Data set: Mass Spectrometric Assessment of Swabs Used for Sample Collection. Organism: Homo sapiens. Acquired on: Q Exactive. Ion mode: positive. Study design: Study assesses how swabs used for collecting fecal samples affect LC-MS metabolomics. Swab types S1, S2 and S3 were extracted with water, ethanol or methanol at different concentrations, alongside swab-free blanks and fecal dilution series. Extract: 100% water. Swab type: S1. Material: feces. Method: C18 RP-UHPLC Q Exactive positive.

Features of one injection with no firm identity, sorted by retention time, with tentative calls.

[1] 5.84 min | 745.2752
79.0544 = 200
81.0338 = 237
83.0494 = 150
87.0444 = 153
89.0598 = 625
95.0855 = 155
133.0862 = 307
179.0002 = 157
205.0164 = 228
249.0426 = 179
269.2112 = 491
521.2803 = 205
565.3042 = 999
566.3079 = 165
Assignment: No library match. No formula scored well. Low-mass fragments fit 95.0855 C7H11+, 89.0598 C4H9O2+, 87.0444 C4H7O2+, 83.0494 C5H7O+, 81.0338 C5H5O+, 79.0544 C6H7+. Commonly read as 89.0598 (polyethylene glycol unit), though other structures fit.

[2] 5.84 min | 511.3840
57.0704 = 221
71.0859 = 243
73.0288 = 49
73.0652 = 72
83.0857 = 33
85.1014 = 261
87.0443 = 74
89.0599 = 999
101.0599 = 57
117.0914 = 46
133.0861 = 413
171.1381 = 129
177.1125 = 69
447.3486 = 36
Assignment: Tentatively CCCCCCCCCCOCCOCCOCCOCCOCCOCCOCCOCCO or a related isomer (C26H54O9, [M+H]+). (p = 0.62).
Assigned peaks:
- 57.0704 C4H9+
- 71.0859 C5H11+
- 73.0288 C3H5O2+
- 73.0652 C4H9O+
- 85.1014 C6H13+
- 87.0443 C4H7O2+
- 89.0599 C4H9O2+
- 101.0599 C5H9O2+
- 117.0914 C6H13O2+
- 171.1381 C10H19O2+
Ranked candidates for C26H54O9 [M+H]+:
- 62% CCCCCCCCCCOCCOCCOCCOCCOCCOCCOCCOCCO
- 38% other

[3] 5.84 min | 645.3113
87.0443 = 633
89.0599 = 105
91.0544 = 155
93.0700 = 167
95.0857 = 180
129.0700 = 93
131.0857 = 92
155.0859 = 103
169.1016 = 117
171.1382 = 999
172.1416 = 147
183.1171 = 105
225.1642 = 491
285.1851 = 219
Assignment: Tentative composition C31H49O14+. (p = 0.65).
Assigned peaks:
- 87.0443 C4H7O2+
- 89.0599 C4H9O2+
- 91.0544 C7H7+
- 93.0700 C7H9+
- 95.0857 C7H11+
- 129.0700 C10H9+
- 131.0857 C10H11+
- 155.0859 C12H11+
- 169.1016 C13H13+
- 171.1382 C10H19O2+
- 183.1171 C14H15+
- 225.1642 C17H21+
- 285.1851 C19H25O2+

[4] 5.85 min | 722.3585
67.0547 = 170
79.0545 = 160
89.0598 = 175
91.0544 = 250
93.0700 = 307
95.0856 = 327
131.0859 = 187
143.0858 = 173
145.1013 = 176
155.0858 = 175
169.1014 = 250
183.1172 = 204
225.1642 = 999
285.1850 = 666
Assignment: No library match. Candidate ion formulas, none certain: C33H56NO16+ (100% of fragment height). Top candidate: [M+NH4]+ of C33H52O16. Under C33H56NO16+: fragment formulas: 285.1850 C19H25O2+, 225.1642 C17H21+, 183.1172 C14H15+, 169.1014 C13H13+, 155.0858 C12H11+, 145.1013 C11H13+, 143.0858 C11H11+, 131.0859 C10H11+, 95.0856 C7H11+, 93.0700 C7H9+, 91.0544 C7H7+, 89.0598 C4H9O2+, 79.0545 C6H7+, 67.0547 C5H7+.

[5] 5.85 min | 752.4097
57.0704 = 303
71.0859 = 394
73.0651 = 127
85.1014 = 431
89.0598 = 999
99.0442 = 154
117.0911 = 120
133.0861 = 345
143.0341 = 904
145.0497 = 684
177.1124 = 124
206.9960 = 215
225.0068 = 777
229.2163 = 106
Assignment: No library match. No formula scored well. Low-mass fragments fit 145.0497 C6H9O4+, 143.0341 C6H7O4+, 117.0911 C6H13O2+, 99.0442 C5H7O2+, 89.0598 C4H9O2+, 85.1014 C6H13+, 73.0651 C4H9O+, 71.0859 C5H11+, 57.0704 C4H9+. Commonly read as 89.0598 (polyethylene glycol unit), though other structures fit.

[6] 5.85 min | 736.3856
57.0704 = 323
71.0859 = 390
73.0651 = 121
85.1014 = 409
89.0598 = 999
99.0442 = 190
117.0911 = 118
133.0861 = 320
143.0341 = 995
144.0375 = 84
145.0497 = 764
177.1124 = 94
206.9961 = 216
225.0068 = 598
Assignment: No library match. No formula scored well. Low-mass fragments fit 145.0497 C6H9O4+, 143.0341 C6H7O4+, 117.0911 C6H13O2+, 99.0442 C5H7O2+, 89.0598 C4H9O2+, 85.1014 C6H13+, 73.0651 C4H9O+, 71.0859 C5H11+, 57.0704 C4H9+. Commonly read as 89.0598 (polyethylene glycol unit), though other structures fit.

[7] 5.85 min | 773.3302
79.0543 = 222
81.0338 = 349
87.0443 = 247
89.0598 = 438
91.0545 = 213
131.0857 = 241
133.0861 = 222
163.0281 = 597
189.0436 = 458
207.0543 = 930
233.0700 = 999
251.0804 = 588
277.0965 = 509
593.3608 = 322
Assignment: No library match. No formula scored well. Low-mass fragments fit 131.0857 C10H11+, 91.0545 C7H7+, 89.0598 C4H9O2+, 87.0443 C4H7O2+, 81.0338 C5H5O+, 79.0543 C6H7+. Commonly read as 91.0545 (benzyl or tropylium), 89.0598 (polyethylene glycol unit), though other structures fit.

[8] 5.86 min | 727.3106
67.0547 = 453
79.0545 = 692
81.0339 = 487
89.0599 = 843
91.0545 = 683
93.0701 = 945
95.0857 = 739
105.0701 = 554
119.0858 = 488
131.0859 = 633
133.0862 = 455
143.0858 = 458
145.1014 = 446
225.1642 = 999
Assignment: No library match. Candidate ion formulas, none certain: C42H47O11+ (100% of fragment height); C30H51N2O18+ (100% of fragment height). Top candidate: [M+H]+ of C42H46O11. Under C42H47O11+: assigned ions: 225.1642 C17H21+, 145.1014 C11H13+, 143.0858 C11H11+, 131.0859 C10H11+, 119.0858 C9H11+, 105.0701 C8H9+, 95.0857 C7H11+, 93.0701 C7H9+, 91.0545 C7H7+, 81.0339 C5H5O+, 79.0545 C6H7+, 67.0547 C5H7+.

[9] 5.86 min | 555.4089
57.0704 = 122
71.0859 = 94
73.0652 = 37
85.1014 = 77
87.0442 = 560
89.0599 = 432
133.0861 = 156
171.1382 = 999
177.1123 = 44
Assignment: Tentative composition C28H59O10+. (p = 0.78).
Assigned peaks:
- 57.0704 C4H9+
- 71.0859 C5H11+
- 85.1014 C6H13+
- 87.0442 C4H7O2+
- 89.0599 C4H9O2+
- 171.1382 C10H19O2+

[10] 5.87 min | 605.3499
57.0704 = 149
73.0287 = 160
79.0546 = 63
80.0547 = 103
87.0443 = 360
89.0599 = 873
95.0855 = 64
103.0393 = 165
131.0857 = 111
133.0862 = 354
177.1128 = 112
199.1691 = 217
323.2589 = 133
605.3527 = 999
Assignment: C28H54NaO12+; most likely C28H54O12 as [M+Na]+. No structure assigned. Another ion of the same compound would help confirm this. (p = 0.87).
Assigned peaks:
- 57.0704 C4H9+
- 73.0287 C3H5O2+
- 79.0546 C6H7+
- 87.0443 C4H7O2+
- 89.0599 C4H9O2+
- 95.0855 C7H11+
- 103.0393 C4H7O3+
- 131.0857 C10H11+
- 199.1691 C12H23O2+
- 323.2589 C20H35O3+
- 605.3527 C28H54NaO12+ (precursor)

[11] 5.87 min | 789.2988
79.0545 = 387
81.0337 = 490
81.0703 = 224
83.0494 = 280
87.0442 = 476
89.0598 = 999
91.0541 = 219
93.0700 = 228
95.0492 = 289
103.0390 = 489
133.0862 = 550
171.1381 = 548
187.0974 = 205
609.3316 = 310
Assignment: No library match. No formula scored well. Low-mass fragments fit 171.1381 C10H19O2+, 103.0390 C4H7O3+, 95.0492 C6H7O+, 93.0700 C7H9+, 91.0541 C7H7+, 89.0598 C4H9O2+, 87.0442 C4H7O2+, 83.0494 C5H7O+, 81.0703 C6H9+, 81.0337 C5H5O+, 79.0545 C6H7+. Commonly read as 91.0541 (benzyl or tropylium), 89.0598 (polyethylene glycol unit), though other structures fit.

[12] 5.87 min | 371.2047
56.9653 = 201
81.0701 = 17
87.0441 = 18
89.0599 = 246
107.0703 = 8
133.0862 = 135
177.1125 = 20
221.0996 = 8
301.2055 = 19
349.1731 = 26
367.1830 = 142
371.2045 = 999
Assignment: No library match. No formula scored well. Low-mass fragments fit 89.0599 C4H9O2+, 87.0441 C4H7O2+, 81.0701 C6H9+. Commonly read as 89.0599 (polyethylene glycol unit), though other structures fit.

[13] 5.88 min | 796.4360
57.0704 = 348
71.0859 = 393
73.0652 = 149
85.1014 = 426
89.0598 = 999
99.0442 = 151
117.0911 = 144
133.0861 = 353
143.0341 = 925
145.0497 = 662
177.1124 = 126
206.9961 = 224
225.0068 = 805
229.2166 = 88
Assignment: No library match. No formula scored well. Low-mass fragments fit 145.0497 C6H9O4+, 143.0341 C6H7O4+, 117.0911 C6H13O2+, 99.0442 C5H7O2+, 89.0598 C4H9O2+, 85.1014 C6H13+, 73.0652 C4H9O+, 71.0859 C5H11+, 57.0704 C4H9+. Commonly read as 89.0598 (polyethylene glycol unit), though other structures fit.

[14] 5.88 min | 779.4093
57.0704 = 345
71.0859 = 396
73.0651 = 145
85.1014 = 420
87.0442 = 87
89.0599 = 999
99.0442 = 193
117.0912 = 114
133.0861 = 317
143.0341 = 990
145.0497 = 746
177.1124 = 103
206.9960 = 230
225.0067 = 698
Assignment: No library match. No formula scored well. Low-mass fragments fit 145.0497 C6H9O4+, 143.0341 C6H7O4+, 117.0912 C6H13O2+, 99.0442 C5H7O2+, 89.0599 C4H9O2+, 87.0442 C4H7O2+, 85.1014 C6H13+, 73.0651 C4H9O+, 71.0859 C5H11+, 57.0704 C4H9+. Commonly read as 89.0599 (polyethylene glycol unit), though other structures fit.

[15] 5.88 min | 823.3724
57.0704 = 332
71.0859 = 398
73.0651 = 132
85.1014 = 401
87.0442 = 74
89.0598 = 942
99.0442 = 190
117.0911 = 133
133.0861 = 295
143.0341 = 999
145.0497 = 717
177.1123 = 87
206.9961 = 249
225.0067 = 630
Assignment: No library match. No formula scored well. Low-mass fragments fit 145.0497 C6H9O4+, 143.0341 C6H7O4+, 117.0911 C6H13O2+, 99.0442 C5H7O2+, 89.0598 C4H9O2+, 87.0442 C4H7O2+, 85.1014 C6H13+, 73.0651 C4H9O+, 71.0859 C5H11+, 57.0704 C4H9+. Commonly read as 89.0598 (polyethylene glycol unit), though other structures fit.

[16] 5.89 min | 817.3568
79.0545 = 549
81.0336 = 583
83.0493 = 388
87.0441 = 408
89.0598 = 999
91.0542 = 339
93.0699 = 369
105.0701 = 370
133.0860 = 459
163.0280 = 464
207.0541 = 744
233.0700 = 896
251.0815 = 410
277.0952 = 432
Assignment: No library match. No formula scored well. Low-mass fragments fit 105.0701 C8H9+, 93.0699 C7H9+, 91.0542 C7H7+, 89.0598 C4H9O2+, 87.0441 C4H7O2+, 83.0493 C5H7O+, 81.0336 C5H5O+, 79.0545 C6H7+. Commonly read as 91.0542 (benzyl or tropylium), 89.0598 (polyethylene glycol unit), though other structures fit.

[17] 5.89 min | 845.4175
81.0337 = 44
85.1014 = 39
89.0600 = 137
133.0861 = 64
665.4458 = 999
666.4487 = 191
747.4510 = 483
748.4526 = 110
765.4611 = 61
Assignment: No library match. No formula scored well. Low-mass fragments fit 89.0600 C4H9O2+.

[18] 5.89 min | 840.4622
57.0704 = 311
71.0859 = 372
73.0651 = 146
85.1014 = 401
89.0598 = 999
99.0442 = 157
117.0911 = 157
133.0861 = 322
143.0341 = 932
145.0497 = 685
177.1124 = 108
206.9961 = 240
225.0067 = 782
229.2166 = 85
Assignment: Tentative composition C36H74NO18S+. (p = 0.68).
Assigned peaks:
- 57.0704 C4H9+
- 71.0859 C5H11+
- 73.0651 C4H9O+
- 85.1014 C6H13+
- 89.0598 C4H9O2+
- 99.0442 C5H7O2+
- 117.0911 C6H13O2+
- 143.0341 C6H7O4+
- 145.0497 C6H9O4+
- 206.9961 C6H7O6S+
- 225.0067 C6H9O7S+
- 229.2166 C14H29O2+

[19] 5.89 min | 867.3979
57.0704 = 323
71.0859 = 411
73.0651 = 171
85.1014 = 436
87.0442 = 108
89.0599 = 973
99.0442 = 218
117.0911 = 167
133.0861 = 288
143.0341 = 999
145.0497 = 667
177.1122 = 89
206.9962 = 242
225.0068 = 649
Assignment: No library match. No formula scored well. Low-mass fragments fit 145.0497 C6H9O4+, 143.0341 C6H7O4+, 117.0911 C6H13O2+, 99.0442 C5H7O2+, 89.0599 C4H9O2+, 87.0442 C4H7O2+, 85.1014 C6H13+, 73.0651 C4H9O+, 71.0859 C5H11+, 57.0704 C4H9+. Commonly read as 89.0599 (polyethylene glycol unit), though other structures fit.

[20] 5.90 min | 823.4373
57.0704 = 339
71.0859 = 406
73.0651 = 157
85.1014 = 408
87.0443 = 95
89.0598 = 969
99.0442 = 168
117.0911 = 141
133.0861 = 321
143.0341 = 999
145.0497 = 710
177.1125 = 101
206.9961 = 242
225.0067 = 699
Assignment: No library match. No formula scored well. Low-mass fragments fit 145.0497 C6H9O4+, 143.0341 C6H7O4+, 117.0911 C6H13O2+, 99.0442 C5H7O2+, 89.0598 C4H9O2+, 87.0443 C4H7O2+, 85.1014 C6H13+, 73.0651 C4H9O+, 71.0859 C5H11+, 57.0704 C4H9+. Commonly read as 89.0598 (polyethylene glycol unit), though other structures fit.

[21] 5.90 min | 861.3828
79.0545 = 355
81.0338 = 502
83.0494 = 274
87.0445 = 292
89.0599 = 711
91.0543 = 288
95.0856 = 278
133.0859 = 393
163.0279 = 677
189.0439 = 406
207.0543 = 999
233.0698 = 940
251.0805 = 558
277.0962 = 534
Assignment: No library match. No formula scored well. Low-mass fragments fit 95.0856 C7H11+, 91.0543 C7H7+, 89.0599 C4H9O2+, 87.0445 C4H7O2+, 83.0494 C5H7O+, 81.0338 C5H5O+, 79.0545 C6H7+. Commonly read as 91.0543 (benzyl or tropylium), 89.0599 (polyethylene glycol unit), though other structures fit.

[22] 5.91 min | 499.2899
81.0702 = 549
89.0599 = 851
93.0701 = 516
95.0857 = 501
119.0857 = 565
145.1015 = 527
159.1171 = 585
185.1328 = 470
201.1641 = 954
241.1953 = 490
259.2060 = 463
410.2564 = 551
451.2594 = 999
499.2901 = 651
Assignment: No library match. No formula scored well. Low-mass fragments fit 159.1171 C12H15+, 145.1015 C11H13+, 119.0857 C9H11+, 95.0857 C7H11+, 93.0701 C7H9+, 89.0599 C4H9O2+, 81.0702 C6H9+. Commonly read as 89.0599 (polyethylene glycol unit), though other structures fit.

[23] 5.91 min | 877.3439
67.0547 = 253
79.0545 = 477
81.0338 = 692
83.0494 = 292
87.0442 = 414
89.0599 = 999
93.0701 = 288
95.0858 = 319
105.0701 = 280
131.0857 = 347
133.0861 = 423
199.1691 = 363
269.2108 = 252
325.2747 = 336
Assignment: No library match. No formula scored well. Low-mass fragments fit 131.0857 C10H11+, 105.0701 C8H9+, 95.0858 C7H11+, 93.0701 C7H9+, 89.0599 C4H9O2+, 87.0442 C4H7O2+, 83.0494 C5H7O+, 81.0338 C5H5O+, 79.0545 C6H7+, 67.0547 C5H7+. Commonly read as 89.0599 (polyethylene glycol unit), though other structures fit.

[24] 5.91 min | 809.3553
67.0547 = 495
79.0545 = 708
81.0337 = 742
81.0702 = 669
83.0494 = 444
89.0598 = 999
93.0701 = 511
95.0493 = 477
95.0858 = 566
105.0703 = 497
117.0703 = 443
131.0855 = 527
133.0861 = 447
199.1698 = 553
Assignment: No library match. No formula scored well. Low-mass fragments fit 131.0855 C10H11+, 117.0703 C9H9+, 105.0703 C8H9+, 95.0858 C7H11+, 95.0493 C6H7O+, 93.0701 C7H9+, 89.0598 C4H9O2+, 83.0494 C5H7O+, 81.0702 C6H9+, 81.0337 C5H5O+, 79.0545 C6H7+, 67.0547 C5H7+. Commonly read as 89.0598 (polyethylene glycol unit), though other structures fit.

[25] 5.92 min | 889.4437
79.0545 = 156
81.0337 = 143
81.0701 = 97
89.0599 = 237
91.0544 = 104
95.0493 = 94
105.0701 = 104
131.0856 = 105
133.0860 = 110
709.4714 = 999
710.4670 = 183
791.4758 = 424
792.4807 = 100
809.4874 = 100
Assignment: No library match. No formula scored well. Low-mass fragments fit 131.0856 C10H11+, 105.0701 C8H9+, 95.0493 C6H7O+, 91.0544 C7H7+, 89.0599 C4H9O2+, 81.0701 C6H9+, 81.0337 C5H5O+, 79.0545 C6H7+. Commonly read as 89.0599 (polyethylene glycol unit), though other structures fit.

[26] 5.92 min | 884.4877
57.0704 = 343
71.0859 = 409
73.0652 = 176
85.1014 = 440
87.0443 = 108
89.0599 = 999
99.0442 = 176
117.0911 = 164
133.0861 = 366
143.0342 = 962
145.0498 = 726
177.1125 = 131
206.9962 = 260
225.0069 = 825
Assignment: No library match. No formula scored well. Low-mass fragments fit 145.0498 C6H9O4+, 143.0342 C6H7O4+, 117.0911 C6H13O2+, 99.0442 C5H7O2+, 89.0599 C4H9O2+, 87.0443 C4H7O2+, 85.1014 C6H13+, 73.0652 C4H9O+, 71.0859 C5H11+, 57.0704 C4H9+. Commonly read as 89.0599 (polyethylene glycol unit), though other structures fit.

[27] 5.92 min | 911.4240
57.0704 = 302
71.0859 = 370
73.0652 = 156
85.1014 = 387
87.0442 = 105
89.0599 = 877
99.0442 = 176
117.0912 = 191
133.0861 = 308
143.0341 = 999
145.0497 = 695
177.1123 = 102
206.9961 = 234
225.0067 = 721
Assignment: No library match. No formula scored well. Low-mass fragments fit 145.0497 C6H9O4+, 143.0341 C6H7O4+, 117.0912 C6H13O2+, 99.0442 C5H7O2+, 89.0599 C4H9O2+, 87.0442 C4H7O2+, 85.1014 C6H13+, 73.0652 C4H9O+, 71.0859 C5H11+, 57.0704 C4H9+. Commonly read as 89.0599 (polyethylene glycol unit), though other structures fit.

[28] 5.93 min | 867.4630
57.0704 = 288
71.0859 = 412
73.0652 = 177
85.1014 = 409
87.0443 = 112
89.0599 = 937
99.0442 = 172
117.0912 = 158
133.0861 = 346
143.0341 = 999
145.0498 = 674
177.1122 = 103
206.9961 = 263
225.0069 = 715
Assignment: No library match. No formula scored well. Low-mass fragments fit 145.0498 C6H9O4+, 143.0341 C6H7O4+, 117.0912 C6H13O2+, 99.0442 C5H7O2+, 89.0599 C4H9O2+, 87.0443 C4H7O2+, 85.1014 C6H13+, 73.0652 C4H9O+, 71.0859 C5H11+, 57.0704 C4H9+. Commonly read as 89.0599 (polyethylene glycol unit), though other structures fit.

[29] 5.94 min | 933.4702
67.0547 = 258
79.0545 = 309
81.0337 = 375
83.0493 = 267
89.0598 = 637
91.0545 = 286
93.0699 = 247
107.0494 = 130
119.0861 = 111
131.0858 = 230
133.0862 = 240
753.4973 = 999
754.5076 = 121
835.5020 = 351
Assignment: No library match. No formula scored well. Low-mass fragments fit 131.0858 C10H11+, 119.0861 C9H11+, 107.0494 C7H7O+, 93.0699 C7H9+, 91.0545 C7H7+, 89.0598 C4H9O2+, 83.0493 C5H7O+, 81.0337 C5H5O+, 79.0545 C6H7+, 67.0547 C5H7+. Commonly read as 91.0545 (benzyl or tropylium), 89.0598 (polyethylene glycol unit), though other structures fit.
